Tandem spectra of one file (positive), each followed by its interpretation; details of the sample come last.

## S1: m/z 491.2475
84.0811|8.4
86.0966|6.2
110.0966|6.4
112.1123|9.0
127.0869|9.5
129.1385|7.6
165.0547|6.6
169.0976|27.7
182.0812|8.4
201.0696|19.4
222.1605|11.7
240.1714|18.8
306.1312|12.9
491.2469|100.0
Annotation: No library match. Formula: undetermined. Small ions: 169.0976 C8H13N2O2+, 129.1385 C7H17N2+, 127.0869 C6H11N2O+, 112.1123 C7H14N+, 110.0966 C7H12N+, 86.0966 C5H12N+, 84.0811 C5H10N+. tR 37 s.

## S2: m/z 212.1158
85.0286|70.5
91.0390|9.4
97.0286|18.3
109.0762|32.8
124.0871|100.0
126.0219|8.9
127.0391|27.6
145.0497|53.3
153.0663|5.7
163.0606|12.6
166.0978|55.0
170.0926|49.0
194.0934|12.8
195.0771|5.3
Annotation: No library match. Formula: undetermined. Small ions: 170.0926 C7H12N3O2+, 153.0663 C7H9N2O2+, 124.0871 C6H10N3+, 109.0762 C6H9N2+. tR 33 s.

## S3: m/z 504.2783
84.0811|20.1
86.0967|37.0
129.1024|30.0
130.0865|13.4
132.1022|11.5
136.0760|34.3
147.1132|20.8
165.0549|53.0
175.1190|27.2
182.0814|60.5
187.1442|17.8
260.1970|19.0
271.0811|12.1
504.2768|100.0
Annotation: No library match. Formula: undetermined. Small ions: 147.1132 C6H15N2O2+, 136.0760 C8H10NO+, 132.1022 C6H14NO2+, 130.0865 C6H12NO2+, 129.1024 C6H13N2O+, 86.0967 C5H12N+, 84.0811 C5H10N+. tR 37 s.

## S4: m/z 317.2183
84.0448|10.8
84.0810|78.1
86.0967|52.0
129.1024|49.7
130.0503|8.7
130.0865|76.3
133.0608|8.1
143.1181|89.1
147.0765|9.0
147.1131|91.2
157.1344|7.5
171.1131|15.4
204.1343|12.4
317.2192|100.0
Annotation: Tentatively isoleucylglycyllysine, CCC(C)C(N)C(=O)NCC(=O)NC(CCCCN)C(=O)O or a related isomer (C14H28N4O4, [M+H]+). Likely class: Polypeptides. Estimated probability 0.51. tR 36 s.
Chance of each structure for C14H28N4O4 [M+H]+: leucylglycyllysine, CC(C)CC(N)C(=O)NCC(=O)NC(CCCCN)C(=O)O (0.09); isoleucylglycyllysine, CCC(C)C(N)C(=O)NCC(=O)NC(CCCCN)C(=O)O (0.07); glycylisoleucyllysine, CCC(C)C(NC(=O)CN)C(=O)NC(CCCCN)C(=O)O (0.04); none of these (0.80)
Peak formulas, by exact mass: m/z 84.0448 C4H6NO+; m/z 84.0810 C5H10N+; m/z 86.0967 C5H12N+; m/z 129.1024 C6H13N2O+; m/z 130.0503 C5H8NO3+; m/z 130.0865 C6H12NO2+; m/z 133.0608 C4H9N2O3+; m/z 143.1181 C7H15N2O+; m/z 147.0765 C5H11N2O3+; m/z 147.1131 C6H15N2O2+; m/z 157.1344 C8H17N2O+; m/z 171.1131 C8H15N2O2+; m/z 204.1343 C8H18N3O3+; m/z 317.2192 C14H29N4O4+ (precursor)

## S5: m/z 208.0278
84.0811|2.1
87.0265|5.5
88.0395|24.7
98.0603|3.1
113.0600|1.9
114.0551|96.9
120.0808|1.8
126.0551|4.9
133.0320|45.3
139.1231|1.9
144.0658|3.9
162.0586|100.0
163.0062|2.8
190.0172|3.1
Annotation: Ion formula C6H10NO5S+; adduct and structure open. Another ion of the same compound would help confirm this. Estimated probability 0.98. tR 35 s.
Peak formulas, by exact mass: m/z 87.0265 C4H7S+; m/z 88.0395 C3H6NO2+; m/z 114.0551 C5H8NO2+ (CH2O3S lost); m/z 126.0551 C6H8NO2+ (H2O3S lost); m/z 133.0320 C5H9O2S+ (CHNO3 lost)

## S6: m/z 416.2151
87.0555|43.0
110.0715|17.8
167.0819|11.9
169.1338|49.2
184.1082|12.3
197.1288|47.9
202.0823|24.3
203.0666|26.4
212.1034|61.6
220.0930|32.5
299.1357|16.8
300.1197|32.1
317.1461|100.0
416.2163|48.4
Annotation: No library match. Candidate ion formulas, none certain: C17H30N5O7+ (97% of fragment height). If right, neutral C17H29N5O7, [M+H]+. If C17H30N5O7+: peaks explained: 317.1461 C12H21N4O6+, 300.1197 C12H18N3O6+, 299.1357 C12H19N4O5+, 220.0930 C7H14N3O5+, 212.1034 C9H14N3O3+, 203.0666 C7H11N2O5+, 202.0823 C7H12N3O4+, 197.1288 C10H17N2O2+, 184.1082 C8H14N3O2+, 169.1338 C9H17N2O+, 167.0819 C8H11N2O2+, 110.0715 C5H8N3+, 87.0555 C3H7N2O+. tR 45 s.

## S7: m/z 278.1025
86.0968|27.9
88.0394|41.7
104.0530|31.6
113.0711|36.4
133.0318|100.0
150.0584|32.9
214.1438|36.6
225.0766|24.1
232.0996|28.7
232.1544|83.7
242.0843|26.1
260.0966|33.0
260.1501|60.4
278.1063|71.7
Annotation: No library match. Formula: undetermined. Small ions: 113.0711 C5H9N2O+, 88.0394 C3H6NO2+. tR 42 s.

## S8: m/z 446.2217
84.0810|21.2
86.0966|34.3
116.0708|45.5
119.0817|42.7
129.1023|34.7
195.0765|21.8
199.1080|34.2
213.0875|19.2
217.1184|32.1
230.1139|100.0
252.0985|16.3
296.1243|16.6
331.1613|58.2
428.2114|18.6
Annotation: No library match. Formula: undetermined. Neutral losses: H2O to 428.2114. Small ions: 129.1023 C6H13N2O+, 119.0817 C4H11N2O2+, 116.0708 C5H10NO2+, 86.0966 C5H12N+, 84.0810 C5H10N+. tR 44 s.

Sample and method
Source: Mus musculus
MS platform: Q Exactive
Study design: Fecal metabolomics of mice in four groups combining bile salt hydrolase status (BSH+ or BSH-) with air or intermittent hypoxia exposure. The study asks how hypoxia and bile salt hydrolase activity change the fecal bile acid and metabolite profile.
Run details: material: feces
Data set: IHCair BSH mouse fecal QE
Tags: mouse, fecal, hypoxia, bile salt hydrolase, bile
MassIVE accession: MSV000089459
